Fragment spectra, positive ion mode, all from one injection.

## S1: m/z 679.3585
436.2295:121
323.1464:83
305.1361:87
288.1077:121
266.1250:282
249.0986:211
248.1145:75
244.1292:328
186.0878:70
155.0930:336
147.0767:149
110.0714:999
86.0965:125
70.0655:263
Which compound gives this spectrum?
Low-mass fragments fit 155.0930 C6H11N4O+, 147.0767 C5H11N2O3+, 110.0714 C5H8N3+, 86.0965 C5H12N+, 70.0655 C4H8N+. Often a marker: 110.0714 (histidine immonium), 70.0655 (proline immonium); isomers are possible. No formula scored well. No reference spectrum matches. tR 1.1 min.

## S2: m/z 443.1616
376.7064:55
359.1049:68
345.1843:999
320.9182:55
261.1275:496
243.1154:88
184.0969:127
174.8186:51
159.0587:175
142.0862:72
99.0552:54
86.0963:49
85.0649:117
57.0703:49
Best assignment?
C16H32N2O8PS+; most likely C16H31N2O8PS as [M+H]+. No structure assigned. tR 6.9 min.
Fragment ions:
- m/z 57.0703 C4H9+
- m/z 85.0649 C5H9O+
- m/z 86.0963 C5H12N+
- m/z 99.0552 C4H7N2O+
- m/z 142.0862 C7H12NO2+
- m/z 159.0587 C6H11N2OS+
- m/z 184.0969 C9H14NO3+
- m/z 261.1275 C11H21N2O3S+
- m/z 345.1843 C16H29N2O4S+
- m/z 359.1049 C11H24N2O7PS+
Candidates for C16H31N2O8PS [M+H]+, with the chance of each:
- CCCCC(=O)SCCNC(=O)CCNC(=O)C(O)C(C)(C)COP(=O)(O)O (in silico) (0.13)
- CC(C)CC(=O)SCCNC(=O)CCNC(=O)C(O)C(C)(C)COP(=O)(O)O (in silico) (0.06)
- something else (0.81)

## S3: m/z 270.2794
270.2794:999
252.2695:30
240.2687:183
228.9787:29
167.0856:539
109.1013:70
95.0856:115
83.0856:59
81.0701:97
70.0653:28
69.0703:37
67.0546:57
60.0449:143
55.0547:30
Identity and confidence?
Ion formula C17H36NO+; adduct and structure open. tR 9.3 min.
Fragment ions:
- m/z 55.0547 C4H7+
- m/z 60.0449 C2H6NO+
- m/z 67.0546 C5H7+
- m/z 69.0703 C5H9+
- m/z 70.0653 C4H8N+
- m/z 81.0701 C6H9+
- m/z 83.0856 C6H11+
- m/z 95.0856 C7H11+
- m/z 109.1013 C8H13+
- m/z 240.2687 C16H34N+
- m/z 252.2695 C17H34N+
- m/z 270.2794 C17H36NO+ precursor

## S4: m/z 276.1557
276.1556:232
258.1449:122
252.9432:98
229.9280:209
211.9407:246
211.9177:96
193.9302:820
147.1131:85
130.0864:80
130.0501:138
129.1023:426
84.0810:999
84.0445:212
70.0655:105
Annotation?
Tentatively lysylglutamic acid, NCCCCC(N)C(=O)NC(CCC(=O)O)C(=O)O or a related isomer (C11H21N3O5, [M+H]+). Likely class: Carboxylic acids and derivatives. tR 14.1 min.
Fragment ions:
- m/z 70.0655 C4H8N+
- m/z 84.0445 C4H6NO+
- m/z 84.0810 C5H10N+
- m/z 129.1023 C6H13N2O+
- m/z 130.0501 C5H8NO3+
- m/z 130.0864 C6H12NO2+
- m/z 147.1131 C6H15N2O2+
- m/z 258.1449 C11H20N3O4+
- m/z 276.1556 C11H22N3O5+ precursor
Candidates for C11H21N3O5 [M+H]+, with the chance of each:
- lysylglutamic acid, NCCCCC(N)C(=O)NC(CCC(=O)O)C(=O)O (0.40)
- gamma-Glutamyllysine, NCCCCC(NC(=O)CCC(N)C(=O)O)C(=O)O (0.10)
- H-Glu-Lys-OH, NCCCCC(NC(=O)C(N)CCC(=O)O)C(=O)O (0.08)
- something else (0.42)

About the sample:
Sample origin: Bacteroides thetaiotaomicron
Acquired on: Q Exactive
Preparation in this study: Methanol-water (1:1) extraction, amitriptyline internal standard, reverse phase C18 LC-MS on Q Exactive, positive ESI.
Time: 24 h
Extract: methanol-water (1:1)
Treatment: none (BHI only)
Dose: 100 uL
Method: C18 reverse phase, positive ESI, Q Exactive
Material: culture supernatant
Medium: diluted BHI
Strain: VPI-5482
Setting: anaerobic
Study: Bacteroides thetaiotaomicron
Keywords: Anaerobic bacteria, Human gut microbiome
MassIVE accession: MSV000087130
